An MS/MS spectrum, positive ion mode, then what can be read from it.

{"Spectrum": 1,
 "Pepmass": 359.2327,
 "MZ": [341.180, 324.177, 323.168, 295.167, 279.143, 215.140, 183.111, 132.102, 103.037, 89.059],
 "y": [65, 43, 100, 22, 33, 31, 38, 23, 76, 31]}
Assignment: Best ion formula, uncertain: C21H31N2O3+. The call may need more than this one scan. Some main peaks are unassigned, so the spectrum may be mixed. Retention 2.5 min.

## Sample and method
Species: Homo sapiens
MS platform: maXis impact HD
Preparation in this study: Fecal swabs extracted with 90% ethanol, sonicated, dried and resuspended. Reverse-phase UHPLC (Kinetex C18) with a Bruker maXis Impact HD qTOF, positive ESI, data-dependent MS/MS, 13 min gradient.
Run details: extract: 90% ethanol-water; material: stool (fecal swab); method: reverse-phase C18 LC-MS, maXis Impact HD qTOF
Title: American Gut Phase 1 - Metabolomics
